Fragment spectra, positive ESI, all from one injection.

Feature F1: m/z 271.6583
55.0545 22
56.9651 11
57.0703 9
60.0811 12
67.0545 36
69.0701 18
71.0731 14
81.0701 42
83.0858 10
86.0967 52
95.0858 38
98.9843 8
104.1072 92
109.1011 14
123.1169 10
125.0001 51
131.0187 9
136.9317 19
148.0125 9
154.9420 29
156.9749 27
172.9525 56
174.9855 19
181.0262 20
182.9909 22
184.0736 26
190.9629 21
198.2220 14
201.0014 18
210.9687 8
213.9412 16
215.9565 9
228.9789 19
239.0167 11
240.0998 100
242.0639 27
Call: No formula scored well. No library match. The spectrum may be mixed. RT 9.3 min. Energy setting: 40.

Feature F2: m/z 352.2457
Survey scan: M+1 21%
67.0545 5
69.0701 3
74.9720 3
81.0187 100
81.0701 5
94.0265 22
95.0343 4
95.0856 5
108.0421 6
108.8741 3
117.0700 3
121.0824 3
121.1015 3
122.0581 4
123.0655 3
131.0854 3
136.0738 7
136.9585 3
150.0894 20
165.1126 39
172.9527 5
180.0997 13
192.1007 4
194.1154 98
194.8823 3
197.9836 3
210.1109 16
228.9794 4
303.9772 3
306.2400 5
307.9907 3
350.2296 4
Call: C18H35NNaO4+; most likely C18H35NO4 as [M+Na]+. No structure assigned. RT 9.3 min. Energy setting: 40.
Chance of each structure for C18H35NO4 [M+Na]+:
CCCCCCCCC1OOC(CCCCCCCC(N)=O)O1 (in silico) (0.19)
other (0.81)
Annotated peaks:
67.0545 C5H7+
81.0187 CH5O4+
81.0701 C6H9+
94.0265 C3H5NNaO+
95.0856 C7H11+
108.0421 C4H7NNaO+
136.0738 C6H11NNaO+
150.0894 C7H13NNaO+
165.1126 C7H17O4+
180.0997 C8H15NNaO2+
194.1154 C9H17NNaO2+
210.1109 C9H17NNaO3+
306.2400 C17H33NNaO2+ loss of CH2O2

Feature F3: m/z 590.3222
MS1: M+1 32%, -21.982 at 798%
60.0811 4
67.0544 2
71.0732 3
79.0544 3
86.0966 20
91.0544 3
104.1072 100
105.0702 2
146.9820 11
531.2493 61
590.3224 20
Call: A weak lead: LPC 22:6, C30H50NO7P, [M+Na]+. RT 9.3 min. Energy setting: 40.
Annotated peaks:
86.0966 C5H12N+
104.1072 C5H14NO+
146.9820 C2H5NaO4P+
531.2493 C27H41NaO7P+ loss of C3H9N
590.3224 C30H50NNaO7P+ precursor

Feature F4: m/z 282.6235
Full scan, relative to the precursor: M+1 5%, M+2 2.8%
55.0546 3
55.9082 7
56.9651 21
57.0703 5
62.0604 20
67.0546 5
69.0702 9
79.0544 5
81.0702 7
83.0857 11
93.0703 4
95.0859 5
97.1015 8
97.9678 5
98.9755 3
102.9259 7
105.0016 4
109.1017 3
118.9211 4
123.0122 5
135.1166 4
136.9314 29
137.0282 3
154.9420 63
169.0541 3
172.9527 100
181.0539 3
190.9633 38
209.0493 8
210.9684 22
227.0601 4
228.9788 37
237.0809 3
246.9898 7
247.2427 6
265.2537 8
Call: Reads as multiply charged ion. Another ion of the same compound would help confirm this. RT 9.3 min. Energy setting: 40.

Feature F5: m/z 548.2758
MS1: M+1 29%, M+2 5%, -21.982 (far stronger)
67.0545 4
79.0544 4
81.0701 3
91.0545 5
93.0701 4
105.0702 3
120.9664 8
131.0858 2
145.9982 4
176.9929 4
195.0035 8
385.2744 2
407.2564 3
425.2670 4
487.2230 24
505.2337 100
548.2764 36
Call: Likely the lipid LPE 22:6 (C27H44NO7P, [M+Na]+). RT 9.3 min. Energy setting: 40.
Annotated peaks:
67.0545 C5H7+
79.0544 C6H7+
91.0545 C7H7+
195.0035 C3H9NaO6P+
487.2230 C25H37NaO6P+ loss of C2H7NO
505.2337 C25H39NaO7P+ loss of C2H5N
548.2764 C27H44NNaO7P+ precursor

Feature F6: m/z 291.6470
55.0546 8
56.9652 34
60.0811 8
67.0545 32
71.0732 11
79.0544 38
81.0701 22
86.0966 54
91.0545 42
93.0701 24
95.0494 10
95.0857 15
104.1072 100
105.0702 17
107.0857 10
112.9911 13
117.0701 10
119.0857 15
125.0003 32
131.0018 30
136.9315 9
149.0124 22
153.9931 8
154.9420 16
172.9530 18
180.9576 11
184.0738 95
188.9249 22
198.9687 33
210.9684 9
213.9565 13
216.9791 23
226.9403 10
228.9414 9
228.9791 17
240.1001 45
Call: No formula scored well. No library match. The spectrum may be mixed. RT 9.3 min. Energy setting: 40.

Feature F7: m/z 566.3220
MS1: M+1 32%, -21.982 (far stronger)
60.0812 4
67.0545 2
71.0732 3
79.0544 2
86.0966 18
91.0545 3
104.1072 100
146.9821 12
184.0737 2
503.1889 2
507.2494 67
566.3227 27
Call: C28H50NNaO7P+; most likely C28H50NO7P as [M+Na]+. No structure assigned. Likely class: Glycerophospholipids. RT 9.3 min. Energy setting: 40.
Annotated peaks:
86.0966 C5H12N+
104.1072 C5H14NO+
146.9821 C2H5NaO4P+
507.2494 C25H41NaO7P+ loss of C3H9N
566.3227 C28H50NNaO7P+ precursor

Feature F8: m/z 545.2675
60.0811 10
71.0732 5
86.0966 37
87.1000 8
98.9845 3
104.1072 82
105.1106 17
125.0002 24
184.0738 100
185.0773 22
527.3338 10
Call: No formula scored well. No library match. The spectrum may be mixed. RT 9.3 min. Energy setting: 40.

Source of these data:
Organism or sample type: Mus musculus
Acquired on: Thermo Q Exactive HF hybrid Orbitrap
Material: brown adipose tissue
Time: 2 days
Method: positive mode, BEH C18
Treatment: cold exposure 4 C
Genotype: wild type
Project: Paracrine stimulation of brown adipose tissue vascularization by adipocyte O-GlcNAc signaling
